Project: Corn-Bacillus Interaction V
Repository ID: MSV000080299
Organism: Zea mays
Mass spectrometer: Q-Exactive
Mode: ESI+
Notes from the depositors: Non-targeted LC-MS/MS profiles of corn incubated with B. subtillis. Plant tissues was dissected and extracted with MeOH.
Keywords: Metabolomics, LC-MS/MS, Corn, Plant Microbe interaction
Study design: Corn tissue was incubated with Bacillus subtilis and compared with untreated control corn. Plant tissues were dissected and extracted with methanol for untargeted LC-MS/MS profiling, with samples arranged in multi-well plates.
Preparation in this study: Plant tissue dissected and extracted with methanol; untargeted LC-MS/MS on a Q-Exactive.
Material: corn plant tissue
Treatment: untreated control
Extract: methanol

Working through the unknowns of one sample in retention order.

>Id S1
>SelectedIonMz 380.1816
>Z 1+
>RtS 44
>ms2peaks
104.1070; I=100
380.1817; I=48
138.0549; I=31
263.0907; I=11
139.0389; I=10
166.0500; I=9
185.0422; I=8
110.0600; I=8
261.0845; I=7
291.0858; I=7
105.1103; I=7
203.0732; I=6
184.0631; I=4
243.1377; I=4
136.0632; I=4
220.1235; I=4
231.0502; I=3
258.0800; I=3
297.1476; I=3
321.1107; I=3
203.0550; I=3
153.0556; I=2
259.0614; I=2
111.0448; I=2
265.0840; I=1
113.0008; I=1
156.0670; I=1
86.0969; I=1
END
By mass alone: 138.0549 C7H8NO2+, 104.1070 C5H14NO+. Possible markers: 104.1070 (choline). Candidate ion formulas, none certain: C18H26N3O6+ 0.22. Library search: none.

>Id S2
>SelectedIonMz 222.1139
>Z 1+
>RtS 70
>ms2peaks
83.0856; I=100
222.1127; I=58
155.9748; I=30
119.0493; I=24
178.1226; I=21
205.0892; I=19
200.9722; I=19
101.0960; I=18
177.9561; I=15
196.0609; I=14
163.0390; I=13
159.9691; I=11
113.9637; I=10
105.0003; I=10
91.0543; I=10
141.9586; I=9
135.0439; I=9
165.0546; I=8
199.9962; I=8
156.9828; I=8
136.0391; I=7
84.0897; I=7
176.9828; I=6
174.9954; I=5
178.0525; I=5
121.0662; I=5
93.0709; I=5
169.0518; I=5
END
By mass alone: 91.0543 C7H7+, 83.0856 C6H11+. Formula: undetermined. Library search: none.

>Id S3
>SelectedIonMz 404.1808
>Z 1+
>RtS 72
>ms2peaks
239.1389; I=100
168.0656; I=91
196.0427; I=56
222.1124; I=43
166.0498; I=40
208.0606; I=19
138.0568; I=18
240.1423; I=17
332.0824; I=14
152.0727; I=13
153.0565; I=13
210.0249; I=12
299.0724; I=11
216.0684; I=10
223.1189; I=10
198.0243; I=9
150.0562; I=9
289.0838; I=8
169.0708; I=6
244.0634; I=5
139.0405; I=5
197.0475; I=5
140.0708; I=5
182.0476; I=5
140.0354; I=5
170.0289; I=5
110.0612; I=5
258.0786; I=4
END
By mass alone: 168.0656 C8H10NO3+, 140.0708 C7H10NO2+. Formula: undetermined. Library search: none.

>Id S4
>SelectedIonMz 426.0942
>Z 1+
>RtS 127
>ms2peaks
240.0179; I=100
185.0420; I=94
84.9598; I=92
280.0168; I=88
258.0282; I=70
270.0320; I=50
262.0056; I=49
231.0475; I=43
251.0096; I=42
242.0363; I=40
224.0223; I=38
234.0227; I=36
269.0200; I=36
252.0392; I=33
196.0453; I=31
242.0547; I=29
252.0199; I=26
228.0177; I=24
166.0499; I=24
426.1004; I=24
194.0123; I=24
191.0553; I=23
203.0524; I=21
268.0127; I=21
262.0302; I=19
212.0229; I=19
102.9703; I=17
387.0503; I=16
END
Candidate ion formulas, none certain: C15H21N3NaO8S+ 0.09. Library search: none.

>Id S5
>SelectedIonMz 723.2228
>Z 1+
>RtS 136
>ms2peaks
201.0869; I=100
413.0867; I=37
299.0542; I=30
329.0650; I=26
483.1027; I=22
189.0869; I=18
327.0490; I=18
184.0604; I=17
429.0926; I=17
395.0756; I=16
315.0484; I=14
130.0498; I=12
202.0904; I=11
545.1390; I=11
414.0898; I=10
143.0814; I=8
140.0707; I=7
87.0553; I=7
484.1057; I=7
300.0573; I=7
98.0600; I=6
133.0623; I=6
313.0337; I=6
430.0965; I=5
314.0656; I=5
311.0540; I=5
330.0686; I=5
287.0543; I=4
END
By mass alone: 143.0814 C6H11N2O2+, 140.0707 C7H10NO2+, 130.0498 C5H8NO3+, 87.0553 C3H7N2O+. Formula: undetermined. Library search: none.

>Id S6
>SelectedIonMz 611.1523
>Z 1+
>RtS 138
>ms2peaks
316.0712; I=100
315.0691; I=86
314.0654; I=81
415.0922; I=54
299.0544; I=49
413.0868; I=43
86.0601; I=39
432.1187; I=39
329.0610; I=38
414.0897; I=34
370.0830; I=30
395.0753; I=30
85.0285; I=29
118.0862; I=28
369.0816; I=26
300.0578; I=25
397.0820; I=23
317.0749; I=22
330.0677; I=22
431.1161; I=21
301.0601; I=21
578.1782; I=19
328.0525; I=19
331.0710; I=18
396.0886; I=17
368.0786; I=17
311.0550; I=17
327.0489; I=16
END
By mass alone: 118.0862 C5H12NO2+, 86.0601 C4H8NO+, 85.0285 C4H5O2+. Formula: undetermined. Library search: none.

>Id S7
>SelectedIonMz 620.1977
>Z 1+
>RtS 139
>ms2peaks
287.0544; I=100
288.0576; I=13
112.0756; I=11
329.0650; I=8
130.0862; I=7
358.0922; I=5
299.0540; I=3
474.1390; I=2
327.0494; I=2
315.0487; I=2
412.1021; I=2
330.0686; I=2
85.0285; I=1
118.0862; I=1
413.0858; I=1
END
C29H34NO14+; most likely C29H33NO14 as [M+H]+. No structure assigned. A better scan would help confirm this.
Assigned peaks: 358.0922 C18H16NO7+; 329.0650 C17H13O7+; 287.0544 C15H11O6+; 130.0862 C6H12NO2+; 112.0756 C6H10NO+

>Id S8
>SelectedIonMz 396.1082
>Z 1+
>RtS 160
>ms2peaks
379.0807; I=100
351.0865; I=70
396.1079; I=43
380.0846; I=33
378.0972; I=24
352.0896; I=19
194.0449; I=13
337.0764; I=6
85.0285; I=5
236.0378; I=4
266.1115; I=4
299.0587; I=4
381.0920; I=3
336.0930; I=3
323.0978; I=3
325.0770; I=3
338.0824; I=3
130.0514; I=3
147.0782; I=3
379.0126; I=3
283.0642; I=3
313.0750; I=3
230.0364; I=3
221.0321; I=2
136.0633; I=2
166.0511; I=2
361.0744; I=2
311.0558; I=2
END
Ion formula probably C21H18NO7+.
Assigned peaks: 396.1079 C21H18NO7+ (precursor); 379.0807 C21H15O7+; 378.0972 C21H16NO6+; 351.0865 C20H15O6+; 194.0449 C9H8NO4+; 85.0285 C4H5O2+
